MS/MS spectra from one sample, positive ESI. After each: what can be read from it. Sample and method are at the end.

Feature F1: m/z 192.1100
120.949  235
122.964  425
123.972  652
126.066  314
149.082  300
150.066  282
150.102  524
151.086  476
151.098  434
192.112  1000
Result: No annotation. Retention 430 s.

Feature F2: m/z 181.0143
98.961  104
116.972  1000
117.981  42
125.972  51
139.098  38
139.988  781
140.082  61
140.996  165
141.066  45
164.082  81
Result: Likely inorganic or metal-containing ion. Confidence 0.80. Retention 430 s.

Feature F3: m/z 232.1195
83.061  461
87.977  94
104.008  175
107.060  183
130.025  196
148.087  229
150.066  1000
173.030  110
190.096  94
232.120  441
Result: Ion C11H14N5O+, likely [M+H]+ of C11H13N5O; structure open. Confidence 0.84. Retention 431 s.
Peak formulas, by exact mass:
- 232.120: precursor
- 190.096: C10H12N3O+ loss of CH2N2
- 150.066: C7H8N3O+ loss of C4H6N2
- 148.087: C8H10N3+ loss of C3H4N2O
- 107.060: C6H7N2+
- 83.061: C4H7N2+

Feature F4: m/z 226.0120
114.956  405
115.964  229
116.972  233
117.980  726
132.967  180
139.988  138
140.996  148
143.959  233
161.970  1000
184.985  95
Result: Likely inorganic or metal-containing ion. Confidence 0.80. Retention 431 s.

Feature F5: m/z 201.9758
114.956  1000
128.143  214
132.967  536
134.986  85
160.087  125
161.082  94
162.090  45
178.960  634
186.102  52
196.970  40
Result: Likely inorganic or metal-containing ion. Confidence 0.80. Retention 432 s.

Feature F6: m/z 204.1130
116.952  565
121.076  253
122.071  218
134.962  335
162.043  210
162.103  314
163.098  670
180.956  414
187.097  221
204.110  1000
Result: Neutral losses: C2H2O to 162.103. Retention 433 s.

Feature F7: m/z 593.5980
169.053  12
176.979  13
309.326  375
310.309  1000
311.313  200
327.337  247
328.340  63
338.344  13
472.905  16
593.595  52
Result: [M+H]+ of C38H76N2O2; probably CCCCCCCCCCCCCCCCCC(=O)NCCNC(=O)CCCCCCCCCCCCCCCCC or a near isomer. Likely class: Fatty Acyls. Confidence 0.75. Retention 435 s.
Ranked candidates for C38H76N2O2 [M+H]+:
- CCCCCCCCCCCCCCCCCC(=O)NCCNC(=O)CCCCCCCCCCCCCCCCC: 75%
- not listed: 25%
Peak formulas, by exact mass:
- 593.595: precursor
- 327.337: C20H43N2O+
- 310.309: C20H40NO+
- 309.326: C20H41N2+

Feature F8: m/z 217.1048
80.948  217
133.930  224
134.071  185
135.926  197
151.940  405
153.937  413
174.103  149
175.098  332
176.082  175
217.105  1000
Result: No confident match or formula. Retention 436 s.

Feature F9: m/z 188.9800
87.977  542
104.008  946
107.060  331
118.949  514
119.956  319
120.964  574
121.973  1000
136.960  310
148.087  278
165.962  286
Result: Likely inorganic or metal-containing ion. A better scan would help confirm this. Confidence 0.78. Retention 436 s.

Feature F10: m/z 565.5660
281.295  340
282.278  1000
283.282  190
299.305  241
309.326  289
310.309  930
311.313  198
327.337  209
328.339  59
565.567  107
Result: [M+H]+ of C36H72N2O2; probably N-[2-(hexadecanoylamino)ethyl]octadecanamide, CCCCCCCCCCCCCCCCCC(=O)NCCNC(=O)CCCCCCCCCCCCCCC or a near isomer. Likely class: Fatty Acyls. Confidence 0.73. Retention 438 s.
Ranked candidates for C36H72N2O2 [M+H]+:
- N-[2-(hexadecanoylamino)ethyl]octadecanamide, CCCCCCCCCCCCCCCCCC(=O)NCCNC(=O)CCCCCCCCCCCCCCC: 73%
- not listed: 27%
Peak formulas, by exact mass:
- 565.567: precursor
- 327.337: C20H43N2O+
- 310.309: C20H40NO+
- 309.326: C20H41N2+
- 299.305: C18H39N2O+
- 282.278: C18H36NO+
- 281.295: C18H37N2+

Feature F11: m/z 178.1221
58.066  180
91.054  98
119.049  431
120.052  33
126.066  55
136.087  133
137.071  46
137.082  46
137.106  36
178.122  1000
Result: Tentative composition C11H16NO+. The call may need more than this one scan. Confidence 0.76. Retention 439 s.
Peak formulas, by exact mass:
- 178.122: precursor
- 119.049: C8H7O+ loss of C3H9N
- 91.054: C7H7+ loss of C4H9NO
- 58.066: C3H8N+

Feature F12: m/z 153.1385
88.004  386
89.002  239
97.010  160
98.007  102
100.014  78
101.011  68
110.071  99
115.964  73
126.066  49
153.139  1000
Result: Tentative composition C9H17N2+. The call may need more than this one scan. Retention 439 s.

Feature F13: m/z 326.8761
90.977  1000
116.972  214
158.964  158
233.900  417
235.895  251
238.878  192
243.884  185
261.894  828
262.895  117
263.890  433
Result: Likely inorganic or metal-containing ion. Confidence 0.80. Retention 439 s.

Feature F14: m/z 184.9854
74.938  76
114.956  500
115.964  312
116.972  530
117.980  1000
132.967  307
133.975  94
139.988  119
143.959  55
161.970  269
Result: Likely inorganic or metal-containing ion. Confidence 0.80. Retention 440 s.

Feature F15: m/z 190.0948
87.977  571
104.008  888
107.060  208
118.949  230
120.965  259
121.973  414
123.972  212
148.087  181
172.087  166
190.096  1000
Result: Small ions: 107.060 C6H7N2+. Retention 441 s.

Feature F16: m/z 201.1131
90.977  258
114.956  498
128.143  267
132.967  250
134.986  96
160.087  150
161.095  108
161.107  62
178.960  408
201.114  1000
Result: Tentative composition C11H13N4+. The call may need more than this one scan. Some main peaks are unassigned, so the spectrum may be mixed. Retention 442 s.

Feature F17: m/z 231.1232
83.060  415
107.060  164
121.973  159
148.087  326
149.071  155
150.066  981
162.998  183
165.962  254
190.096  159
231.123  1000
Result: Tentative composition C12H15N4O+. The call may need more than this one scan. Confidence 0.81. Retention 442 s.
Peak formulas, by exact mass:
- 231.123: precursor
- 190.096: C10H12N3O+ loss of C2H3N
- 150.066: C7H8N3O+ loss of C5H7N
- 149.071: C8H9N2O+ loss of C4H6N2
- 148.087: C8H10N3+ loss of C4H5NO
- 107.060: C6H7N2+
- 83.060: C4H7N2+

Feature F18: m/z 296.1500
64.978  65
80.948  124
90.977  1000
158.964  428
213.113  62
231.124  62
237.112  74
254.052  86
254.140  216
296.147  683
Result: Neutral losses: C2H2O to 254.140. Retention 444 s.

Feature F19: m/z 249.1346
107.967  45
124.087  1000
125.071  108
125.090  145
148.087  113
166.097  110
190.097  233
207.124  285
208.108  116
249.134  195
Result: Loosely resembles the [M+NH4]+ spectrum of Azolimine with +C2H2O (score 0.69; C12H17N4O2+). Formula candidates: C12H17N4O2+, score 0.40. Neutral losses: C2H2O to 207.124. Retention 444 s.

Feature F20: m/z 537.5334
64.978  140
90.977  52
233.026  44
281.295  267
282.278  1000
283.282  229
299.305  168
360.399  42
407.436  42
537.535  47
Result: Tentatively N-[2-(hexadecanoylamino)ethyl]hexadecanamide, CCCCCCCCCCCCCCCC(=O)NCCNC(=O)CCCCCCCCCCCCCCC or a related isomer (C34H68N2O2, [M+H]+). Likely class: Fatty Acyls. A better scan would help confirm this. Confidence 0.66. Retention 445 s.
Ranked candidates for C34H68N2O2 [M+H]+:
- N-[2-(hexadecanoylamino)ethyl]hexadecanamide, CCCCCCCCCCCCCCCC(=O)NCCNC(=O)CCCCCCCCCCCCCCC: 66%
- 2-hexyl-N-[2-(2-hexyldecanoylamino)ethyl]decanamide, CCCCCCCCC(CCCCCC)C(=O)NCCNC(=O)C(CCCCCC)CCCCCCCC: 4%
- not listed: 30%
Peak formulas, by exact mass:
- 537.535: precursor
- 407.436: C27H55N2+
- 299.305: C18H39N2O+
- 282.278: C18H36NO+
- 281.295: C18H37N2+

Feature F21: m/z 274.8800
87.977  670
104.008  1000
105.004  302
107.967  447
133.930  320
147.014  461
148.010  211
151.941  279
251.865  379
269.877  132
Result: Likely inorganic or metal-containing ion. Confidence 0.80. Retention 447 s.

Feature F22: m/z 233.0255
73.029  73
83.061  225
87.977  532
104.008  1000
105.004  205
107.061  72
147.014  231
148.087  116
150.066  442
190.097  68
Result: Small ions: 73.029 C3H5O2+. Retention 450 s.

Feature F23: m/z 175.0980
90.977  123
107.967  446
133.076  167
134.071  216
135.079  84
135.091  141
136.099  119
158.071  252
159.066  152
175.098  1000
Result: Tentative composition C9H11N4+. Confidence 0.53. Retention 451 s.
Peak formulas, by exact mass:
- 175.098: precursor
- 159.066: C8H7N4+ loss of CH4
- 158.071: C9H8N3+ loss of NH3
- 135.091: C8H11N2+ loss of CN2
- 135.079: C7H9N3+•
- 134.071: C7H8N3+ loss of C2H3N
- 133.076: C8H9N2+ loss of CH2N2

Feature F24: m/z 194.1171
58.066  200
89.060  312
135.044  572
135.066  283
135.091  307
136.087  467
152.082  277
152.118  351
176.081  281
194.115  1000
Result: Neutral losses: C3H9N to 135.044. Small ions: 135.091 C8H11N2+, 89.060 C4H9O2+, 58.066 C3H8N+. Possible markers: 89.060 (polyethylene glycol unit). Retention 452 s.

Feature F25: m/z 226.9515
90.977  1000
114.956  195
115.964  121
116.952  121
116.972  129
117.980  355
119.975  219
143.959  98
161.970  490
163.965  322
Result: Likely inorganic or metal-containing ion. Confidence 0.80. Retention 452 s.

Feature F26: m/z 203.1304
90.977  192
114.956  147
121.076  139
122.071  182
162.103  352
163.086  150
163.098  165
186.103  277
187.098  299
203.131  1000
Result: Small ions: 122.071 C6H8N3+. Retention 452 s.

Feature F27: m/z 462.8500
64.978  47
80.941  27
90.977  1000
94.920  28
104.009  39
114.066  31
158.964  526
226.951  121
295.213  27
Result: Reads as salt cluster ion (C4H8O10Cl2Na6K+). Confidence 0.87. Retention 453 s.

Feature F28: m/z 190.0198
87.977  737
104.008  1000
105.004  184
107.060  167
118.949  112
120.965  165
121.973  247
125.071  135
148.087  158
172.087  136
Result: Not annotated. Retention 453 s.

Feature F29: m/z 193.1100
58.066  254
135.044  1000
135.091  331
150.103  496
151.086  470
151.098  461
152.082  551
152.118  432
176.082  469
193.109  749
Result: Small ions: 135.091 C8H11N2+, 58.066 C3H8N+. Retention 453 s.

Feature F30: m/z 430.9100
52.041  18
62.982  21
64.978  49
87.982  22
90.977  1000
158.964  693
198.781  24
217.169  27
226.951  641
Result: Likely inorganic or metal-containing ion. Confidence 0.80. Retention 455 s.

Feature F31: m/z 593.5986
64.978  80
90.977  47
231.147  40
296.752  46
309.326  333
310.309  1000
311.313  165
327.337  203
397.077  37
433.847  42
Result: [M+H]+ of C38H76N2O2; probably CCCCCCCCCCCCCCCCCC(=O)NCCNC(=O)CCCCCCCCCCCCCCCCC or a near isomer. Likely class: Fatty Acyls. Confidence 0.74. Retention 456 s.
Ranked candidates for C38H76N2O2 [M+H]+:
- CCCCCCCCCCCCCCCCCC(=O)NCCNC(=O)CCCCCCCCCCCCCCCCC: 74%
- not listed: 26%
Peak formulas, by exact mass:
- 327.337: C20H43N2O+
- 310.309: C20H40NO+
- 309.326: C20H41N2+

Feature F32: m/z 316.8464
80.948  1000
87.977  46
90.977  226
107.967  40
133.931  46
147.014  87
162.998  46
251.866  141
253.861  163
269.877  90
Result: Likely inorganic or metal-containing ion. Confidence 0.80. Retention 456 s.

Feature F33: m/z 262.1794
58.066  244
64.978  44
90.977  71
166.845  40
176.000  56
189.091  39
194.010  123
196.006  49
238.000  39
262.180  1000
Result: Ion formula C16H24NO2+; adduct and structure open. A better scan would help confirm this. Retention 457 s.

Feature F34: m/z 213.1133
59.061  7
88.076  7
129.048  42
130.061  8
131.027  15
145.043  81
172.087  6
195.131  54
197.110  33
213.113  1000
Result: Tentative composition C12H13N4+. This ion alone may not settle the call. Retention 459 s.

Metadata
Acquired on: Q Exactive
Study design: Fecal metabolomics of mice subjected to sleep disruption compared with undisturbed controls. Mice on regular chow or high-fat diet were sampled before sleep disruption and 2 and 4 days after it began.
Run type: blank
Dataset: ONR MouseStudy
Keywords: Sleep Disruption
